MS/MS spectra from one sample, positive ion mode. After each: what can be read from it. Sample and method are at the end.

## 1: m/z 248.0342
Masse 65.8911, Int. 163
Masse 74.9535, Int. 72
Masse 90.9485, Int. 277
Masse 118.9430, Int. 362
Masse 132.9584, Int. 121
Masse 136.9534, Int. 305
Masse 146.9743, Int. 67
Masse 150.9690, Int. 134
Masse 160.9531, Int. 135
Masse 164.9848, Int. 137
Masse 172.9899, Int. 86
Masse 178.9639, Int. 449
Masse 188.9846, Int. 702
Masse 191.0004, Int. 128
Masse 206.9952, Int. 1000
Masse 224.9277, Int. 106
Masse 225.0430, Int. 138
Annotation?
Likely inorganic or metal-containing ion. (p = 0.80). It comes off at 0.2 min.

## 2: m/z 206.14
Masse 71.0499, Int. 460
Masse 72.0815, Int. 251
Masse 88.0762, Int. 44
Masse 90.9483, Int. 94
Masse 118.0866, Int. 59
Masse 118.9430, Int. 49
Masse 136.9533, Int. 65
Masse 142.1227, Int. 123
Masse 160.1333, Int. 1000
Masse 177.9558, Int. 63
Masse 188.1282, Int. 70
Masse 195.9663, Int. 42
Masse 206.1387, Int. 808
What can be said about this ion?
Low-mass fragments fit 160.1333 C8H18NO2+, 142.1227 C8H16NO+, 118.0866 C5H12NO2+. It comes off at 0.3 min.

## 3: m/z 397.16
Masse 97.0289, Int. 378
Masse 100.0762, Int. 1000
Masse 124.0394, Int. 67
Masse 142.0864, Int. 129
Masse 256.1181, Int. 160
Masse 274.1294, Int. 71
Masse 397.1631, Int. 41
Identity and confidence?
Low-mass fragments fit 142.0864 C7H12NO2+, 124.0394 C6H6NO2+, 100.0762 C5H10NO+, 97.0289 C5H5O2+. It comes off at 0.8 min.

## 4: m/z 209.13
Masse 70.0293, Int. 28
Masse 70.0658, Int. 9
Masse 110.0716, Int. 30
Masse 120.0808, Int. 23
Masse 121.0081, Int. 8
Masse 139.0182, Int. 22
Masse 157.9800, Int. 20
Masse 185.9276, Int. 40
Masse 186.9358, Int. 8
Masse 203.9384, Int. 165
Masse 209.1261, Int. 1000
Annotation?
Low-mass fragments fit 120.0808 C8H10N+, 70.0293 C3H4NO+. It comes off at 0.9 min.

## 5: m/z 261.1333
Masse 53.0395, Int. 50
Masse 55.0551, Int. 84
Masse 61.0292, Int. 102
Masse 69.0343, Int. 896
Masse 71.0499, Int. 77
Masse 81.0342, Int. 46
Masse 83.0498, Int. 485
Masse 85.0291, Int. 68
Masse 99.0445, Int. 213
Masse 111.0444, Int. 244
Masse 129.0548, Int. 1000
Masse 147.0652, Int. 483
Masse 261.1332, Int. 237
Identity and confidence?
Low-mass fragments fit 147.0652 C6H11O4+, 129.0548 C6H9O3+, 111.0444 C6H7O2+, 99.0445 C5H7O2+. It comes off at 1.2 min.

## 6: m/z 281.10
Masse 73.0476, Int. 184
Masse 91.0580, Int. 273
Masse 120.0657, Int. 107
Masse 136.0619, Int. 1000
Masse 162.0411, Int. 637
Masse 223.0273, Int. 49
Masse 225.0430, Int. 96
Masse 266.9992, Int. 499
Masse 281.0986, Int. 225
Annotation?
Low-mass fragments fit 162.0411 C6H4N5O+, 136.0619 C5H6N5+, 120.0657 C4H10NO3+. Possible markers: 136.0619 (protonated adenine). It comes off at 1.2 min.

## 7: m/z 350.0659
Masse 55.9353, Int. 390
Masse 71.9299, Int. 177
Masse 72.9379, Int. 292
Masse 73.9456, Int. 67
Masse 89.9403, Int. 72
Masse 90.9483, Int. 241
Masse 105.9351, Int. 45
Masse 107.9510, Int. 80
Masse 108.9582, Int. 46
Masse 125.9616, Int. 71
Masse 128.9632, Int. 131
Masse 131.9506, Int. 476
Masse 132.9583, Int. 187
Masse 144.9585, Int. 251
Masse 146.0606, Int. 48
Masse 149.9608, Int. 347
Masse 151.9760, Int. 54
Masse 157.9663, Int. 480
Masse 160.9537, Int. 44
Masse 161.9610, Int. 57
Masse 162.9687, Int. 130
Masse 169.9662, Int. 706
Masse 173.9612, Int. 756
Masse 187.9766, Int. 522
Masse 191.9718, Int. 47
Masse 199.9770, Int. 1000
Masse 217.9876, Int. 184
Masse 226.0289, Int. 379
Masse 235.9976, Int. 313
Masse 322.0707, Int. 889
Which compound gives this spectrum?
Likely inorganic or metal-containing ion. (p = 0.80). It comes off at 1.2 min.

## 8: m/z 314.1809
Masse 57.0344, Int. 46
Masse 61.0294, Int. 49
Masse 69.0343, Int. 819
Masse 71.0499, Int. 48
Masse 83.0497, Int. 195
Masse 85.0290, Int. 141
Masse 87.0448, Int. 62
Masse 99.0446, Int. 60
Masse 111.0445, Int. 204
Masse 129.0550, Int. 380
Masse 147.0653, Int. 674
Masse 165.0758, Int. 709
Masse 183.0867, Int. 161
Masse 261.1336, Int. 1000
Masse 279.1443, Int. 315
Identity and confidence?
Low-mass fragments fit 165.0758 C6H13O5+, 111.0445 C6H7O2+, 99.0446 C5H7O2+, 85.0290 C4H5O2+, 83.0497 C5H7O+. It comes off at 1.3 min.

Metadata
Sample origin: Cladosporium cladosporioides
Acquired on: Q Exactive Plus
Preparation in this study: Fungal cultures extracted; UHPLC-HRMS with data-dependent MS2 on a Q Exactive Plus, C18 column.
Method: UHPLC-HRMS ddMS2 C18 Q Exactive Plus
Data set: environmental fungi dataset 01
Tags: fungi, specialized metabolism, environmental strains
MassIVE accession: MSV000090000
